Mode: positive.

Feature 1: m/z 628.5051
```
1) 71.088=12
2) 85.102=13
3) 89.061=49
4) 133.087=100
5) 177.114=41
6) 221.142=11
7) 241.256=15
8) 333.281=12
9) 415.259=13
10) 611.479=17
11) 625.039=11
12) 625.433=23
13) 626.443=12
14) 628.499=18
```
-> Precursor loses NH3 to 611.479. By mass alone: 85.102 C6H13+. Formula: undetermined. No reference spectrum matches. tR 484 s.

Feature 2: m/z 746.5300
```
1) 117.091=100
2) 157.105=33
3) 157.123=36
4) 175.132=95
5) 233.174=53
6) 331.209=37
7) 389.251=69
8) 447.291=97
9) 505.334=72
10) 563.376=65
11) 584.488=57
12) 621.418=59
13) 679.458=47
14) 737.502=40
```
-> By mass alone: 157.123 C9H17O2+, 117.091 C6H13O2+. Formula: undetermined. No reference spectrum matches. tR 563 s.

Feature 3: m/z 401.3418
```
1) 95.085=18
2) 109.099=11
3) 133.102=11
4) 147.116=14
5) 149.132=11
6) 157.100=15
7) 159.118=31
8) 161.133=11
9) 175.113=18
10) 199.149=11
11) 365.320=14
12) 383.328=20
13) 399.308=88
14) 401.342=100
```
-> The ion is C27H45O2+. tR 541 s.

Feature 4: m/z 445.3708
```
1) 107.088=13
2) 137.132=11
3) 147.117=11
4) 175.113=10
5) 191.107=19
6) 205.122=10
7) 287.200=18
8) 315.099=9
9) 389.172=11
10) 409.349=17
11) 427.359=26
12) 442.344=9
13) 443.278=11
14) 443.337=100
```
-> Precursor loses H2O to 427.359, 2 H2O to 409.349. By mass alone: 147.117 C11H15+. Formula: undetermined. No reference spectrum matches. tR 512 s.

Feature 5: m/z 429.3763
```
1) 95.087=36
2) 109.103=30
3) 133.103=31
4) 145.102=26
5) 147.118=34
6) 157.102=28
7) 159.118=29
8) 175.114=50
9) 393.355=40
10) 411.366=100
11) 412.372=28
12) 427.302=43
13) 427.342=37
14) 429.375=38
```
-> Precursor loses H2O to 411.366, 2 H2O to 393.355. By mass alone: 145.102 C11H13+. Formula: undetermined. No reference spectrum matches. tR 496 s.

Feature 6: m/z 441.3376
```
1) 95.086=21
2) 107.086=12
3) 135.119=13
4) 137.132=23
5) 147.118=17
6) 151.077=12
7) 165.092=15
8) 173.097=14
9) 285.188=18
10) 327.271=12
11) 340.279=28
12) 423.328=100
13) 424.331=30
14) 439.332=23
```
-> The ion is C29H45O3+. This scan alone may not settle the call. tR 494 s.

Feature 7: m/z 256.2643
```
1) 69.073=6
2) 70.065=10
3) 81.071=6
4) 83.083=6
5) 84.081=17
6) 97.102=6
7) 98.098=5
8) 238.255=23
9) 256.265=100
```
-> The ion is C16H34NO+. This scan alone may not settle the call. tR 521 s.

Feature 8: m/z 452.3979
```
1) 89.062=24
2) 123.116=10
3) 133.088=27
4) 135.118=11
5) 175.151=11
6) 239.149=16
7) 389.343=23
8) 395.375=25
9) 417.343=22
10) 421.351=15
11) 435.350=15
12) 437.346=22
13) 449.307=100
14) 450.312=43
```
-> Formula: undetermined. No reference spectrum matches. tR 488 s.

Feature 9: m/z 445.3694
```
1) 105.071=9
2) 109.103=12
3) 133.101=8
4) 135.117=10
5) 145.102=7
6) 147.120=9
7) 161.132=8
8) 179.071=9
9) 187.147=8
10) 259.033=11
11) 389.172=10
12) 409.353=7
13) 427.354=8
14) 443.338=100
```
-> Tentative composition C29H49O3+. This scan alone may not settle the call. Much of the strong signal is not assigned to this ion. tR 520 s.

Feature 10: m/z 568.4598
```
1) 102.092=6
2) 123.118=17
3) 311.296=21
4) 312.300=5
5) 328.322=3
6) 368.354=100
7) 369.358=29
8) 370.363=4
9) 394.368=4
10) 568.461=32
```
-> Tentative composition C33H62NO6+. tR 519 s.

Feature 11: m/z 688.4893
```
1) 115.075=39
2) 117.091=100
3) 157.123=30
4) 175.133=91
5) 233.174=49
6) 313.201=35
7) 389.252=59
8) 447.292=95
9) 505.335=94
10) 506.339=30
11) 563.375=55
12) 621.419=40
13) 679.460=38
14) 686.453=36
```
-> By mass alone: 117.091 C6H13O2+, 115.075 C6H11O2+. Formula: undetermined. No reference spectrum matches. tR 542 s.

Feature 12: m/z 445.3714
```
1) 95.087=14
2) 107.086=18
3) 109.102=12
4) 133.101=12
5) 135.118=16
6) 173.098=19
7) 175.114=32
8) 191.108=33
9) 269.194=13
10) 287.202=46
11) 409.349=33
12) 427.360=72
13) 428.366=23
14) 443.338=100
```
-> By mass alone: 133.101 C10H13+, 107.086 C8H11+. Formula: undetermined. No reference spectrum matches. tR 500 s.

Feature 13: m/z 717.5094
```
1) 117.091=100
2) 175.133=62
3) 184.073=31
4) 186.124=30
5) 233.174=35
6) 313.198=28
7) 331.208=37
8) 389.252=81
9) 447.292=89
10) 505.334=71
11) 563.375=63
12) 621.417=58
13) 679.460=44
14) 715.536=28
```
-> By mass alone: 117.091 C6H13O2+. Formula: undetermined. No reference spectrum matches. tR 554 s.

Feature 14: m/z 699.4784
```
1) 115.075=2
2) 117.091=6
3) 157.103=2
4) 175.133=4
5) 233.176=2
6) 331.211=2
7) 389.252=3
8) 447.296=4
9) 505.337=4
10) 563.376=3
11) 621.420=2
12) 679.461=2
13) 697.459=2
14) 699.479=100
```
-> Tentative composition C38H69NO8P+. What was isolated is the M+1 isotope of that ion. tR 543 s.

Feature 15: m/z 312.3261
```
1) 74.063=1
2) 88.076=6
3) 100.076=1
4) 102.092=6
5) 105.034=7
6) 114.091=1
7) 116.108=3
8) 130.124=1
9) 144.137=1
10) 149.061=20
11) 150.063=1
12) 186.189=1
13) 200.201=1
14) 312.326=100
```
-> C20H42NO+; most likely C20H41NO as [M+H]+. No structure assigned. tR 550 s.

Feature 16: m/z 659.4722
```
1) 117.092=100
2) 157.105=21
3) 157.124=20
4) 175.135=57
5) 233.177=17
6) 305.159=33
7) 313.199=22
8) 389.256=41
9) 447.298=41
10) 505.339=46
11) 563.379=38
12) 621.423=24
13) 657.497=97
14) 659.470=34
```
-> Formula: undetermined. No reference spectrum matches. tR 528 s.

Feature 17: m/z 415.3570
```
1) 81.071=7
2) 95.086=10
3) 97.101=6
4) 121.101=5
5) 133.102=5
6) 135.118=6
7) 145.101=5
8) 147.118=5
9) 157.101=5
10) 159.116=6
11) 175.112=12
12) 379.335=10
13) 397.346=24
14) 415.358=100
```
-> C28H47O2+; most likely C28H46O2 as [M+H]+. No structure assigned. Class: Steroids and steroid derivatives. tR 549 s.
Candidates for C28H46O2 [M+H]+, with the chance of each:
- 12% 7-Ketocampesterol, CC(C)C(C)CCC(C)C1CCC2C3C(=O)C=C4CC(O)CCC4(C)C3CCC12C
- 10% CC(C)C(C)CCC(C)C1CCC2C3C(C=O)=C4CC(O)CCC4(C)C3CCC12C
- 4% 5a-Campestan-3,6-dion, CC(C)C(C)CCC(C)C1CCC2C3CC(=O)C4CC(=O)CCC4(C)C3CCC12C
- 4% CCC(CCCC1CCC2C3C(=O)C=C4CC(O)CCC4(C)C3CCC12C)C(C)C
- 3% CC(CCCC(C)(C)C)C1CCC2C3C(=O)C=C4CC(O)CCC4(C)C3CCC12C
- 67% something else
Assigned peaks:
- 415.358: precursor
- 397.346: C28H45O+ (H2O lost)
- 379.335: C28H43+ (2 H2O lost)
- 175.112: C12H15O+
- 159.116: C12H15+
- 157.101: C12H13+
- 145.101: C11H13+
- 135.118: C10H15+
- 133.102: C10H13+
- 121.101: C9H13+
- 97.101: C7H13+
- 95.086: C7H11+
- 81.071: C6H9+

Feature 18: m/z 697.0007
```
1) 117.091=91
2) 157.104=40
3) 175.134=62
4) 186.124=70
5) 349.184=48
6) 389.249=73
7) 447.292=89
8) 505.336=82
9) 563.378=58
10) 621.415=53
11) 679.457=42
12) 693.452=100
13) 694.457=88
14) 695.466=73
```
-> By mass alone: 117.091 C6H13O2+. Formula: undetermined. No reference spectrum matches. tR 545 s.

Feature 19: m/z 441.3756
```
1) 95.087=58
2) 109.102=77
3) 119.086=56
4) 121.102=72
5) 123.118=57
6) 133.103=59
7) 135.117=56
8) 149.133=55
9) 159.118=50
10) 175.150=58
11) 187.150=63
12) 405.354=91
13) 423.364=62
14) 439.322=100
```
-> Precursor loses 2 H2O to 405.354. By mass alone: 135.117 C10H15+, 121.102 C9H13+. Formula: undetermined. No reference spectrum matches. tR 503 s.

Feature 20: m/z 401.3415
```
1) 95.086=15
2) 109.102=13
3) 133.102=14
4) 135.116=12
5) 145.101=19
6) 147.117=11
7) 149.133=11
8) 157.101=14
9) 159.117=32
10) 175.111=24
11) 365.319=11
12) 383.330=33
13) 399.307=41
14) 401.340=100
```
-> The ion is C27H45O2+. Class: Steroids and steroid derivatives. This scan alone may not settle the call. tR 539 s.
Candidates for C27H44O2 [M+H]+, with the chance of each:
- 30% 7-Oxocholesterol, CC(C)CCCC(C)C1CCC2C3C(=O)C=C4CC(O)CCC4(C)C3CCC12C
- 7% CCCCCCCCC1CCC2C3C(=O)C=C4CC(O)CCC4(C)C3CCC12C
- 5% CC(C)CCCC(C)C1CC(=O)C2C3CC=C4CC(O)CCC4(C)C3CCC12C
- 4% CC(C)CCCC(C)C1CCC2C3CC=C4CC(O)CC(=O)C4(C)C3CCC12C
- 4% CC(C)CCCC(C)C1CCC2C3CC(=O)C4=CC(O)CCC4(C)C3CCC12C (in silico)
- 50% something else
Assigned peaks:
- 401.340: precursor
- 383.330: C27H43O+ (H2O lost)
- 175.111: C12H15O+
- 159.117: C12H15+
- 157.101: C12H13+
- 149.133: C11H17+
- 147.117: C11H15+
- 145.101: C11H13+
- 135.116: C10H15+
- 133.102: C10H13+
- 109.102: C8H13+
- 95.086: C7H11+

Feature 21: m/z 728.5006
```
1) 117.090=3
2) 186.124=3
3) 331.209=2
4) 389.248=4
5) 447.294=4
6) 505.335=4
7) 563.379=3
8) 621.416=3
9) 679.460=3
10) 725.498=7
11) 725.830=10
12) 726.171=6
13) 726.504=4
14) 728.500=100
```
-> Formula: undetermined. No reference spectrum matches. tR 554 s.

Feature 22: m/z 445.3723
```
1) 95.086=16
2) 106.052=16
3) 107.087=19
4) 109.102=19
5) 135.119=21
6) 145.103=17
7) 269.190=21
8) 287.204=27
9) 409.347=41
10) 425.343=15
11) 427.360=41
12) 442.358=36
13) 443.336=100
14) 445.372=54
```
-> Formula: undetermined. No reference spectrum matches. tR 529 s.

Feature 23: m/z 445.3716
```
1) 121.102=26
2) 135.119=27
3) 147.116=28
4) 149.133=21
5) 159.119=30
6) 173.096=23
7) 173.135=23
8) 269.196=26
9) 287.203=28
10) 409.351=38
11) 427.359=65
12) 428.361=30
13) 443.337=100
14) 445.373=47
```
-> Precursor loses 2 H2O to 409.351. By mass alone: 147.116 C11H15+, 121.102 C9H13+. Formula: undetermined. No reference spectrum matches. tR 528 s.

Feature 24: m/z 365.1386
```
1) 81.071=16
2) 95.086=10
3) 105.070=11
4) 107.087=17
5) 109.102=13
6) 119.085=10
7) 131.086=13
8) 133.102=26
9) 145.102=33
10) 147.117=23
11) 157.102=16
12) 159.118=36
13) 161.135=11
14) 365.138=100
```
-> Tentative composition C22H21O5+. May be an in-source fragment. tR 527 s.

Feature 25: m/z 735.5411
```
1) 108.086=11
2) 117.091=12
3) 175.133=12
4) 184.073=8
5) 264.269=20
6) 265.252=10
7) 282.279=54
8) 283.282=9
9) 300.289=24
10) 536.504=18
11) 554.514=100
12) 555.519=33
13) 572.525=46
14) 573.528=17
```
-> By mass alone: 117.091 C6H13O2+. Formula: undetermined. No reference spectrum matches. tR 567 s.

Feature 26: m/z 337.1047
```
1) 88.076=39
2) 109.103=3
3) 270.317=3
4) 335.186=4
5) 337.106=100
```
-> Tentative composition C18H18NaO5+. This scan alone may not settle the call. tR 568 s.

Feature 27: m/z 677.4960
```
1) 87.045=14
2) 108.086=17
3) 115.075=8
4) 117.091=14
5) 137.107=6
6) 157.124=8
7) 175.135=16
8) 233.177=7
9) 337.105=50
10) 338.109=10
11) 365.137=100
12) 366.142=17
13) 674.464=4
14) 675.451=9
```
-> By mass alone: 137.107 C8H13N2+, 117.091 C6H13O2+, 115.075 C6H11O2+, 87.045 C4H7O2+. Formula: undetermined. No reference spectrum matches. tR 543 s.

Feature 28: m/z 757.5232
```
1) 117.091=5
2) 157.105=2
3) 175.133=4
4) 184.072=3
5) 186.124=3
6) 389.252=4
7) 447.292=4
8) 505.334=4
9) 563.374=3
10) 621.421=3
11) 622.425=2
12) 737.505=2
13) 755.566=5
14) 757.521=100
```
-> By mass alone: 117.091 C6H13O2+. Formula: undetermined. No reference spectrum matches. tR 564 s.

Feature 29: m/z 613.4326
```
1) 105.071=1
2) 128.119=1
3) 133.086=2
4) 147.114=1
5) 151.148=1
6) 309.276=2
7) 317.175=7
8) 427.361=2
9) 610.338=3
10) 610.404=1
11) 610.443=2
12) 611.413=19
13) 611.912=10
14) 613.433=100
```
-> By mass alone: 151.148 C11H19+, 133.086 C6H13O3+, 105.071 C8H9+. Formula: undetermined. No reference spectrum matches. tR 513 s.

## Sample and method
Species: Homo sapiens
Instrument: maXis
Preparation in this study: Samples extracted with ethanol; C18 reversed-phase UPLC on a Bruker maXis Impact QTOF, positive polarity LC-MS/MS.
Clinical group: healthy late preterm infant
Material: feces
Method: C18 RP-UPLC maXis Impact positive mode
Keywords: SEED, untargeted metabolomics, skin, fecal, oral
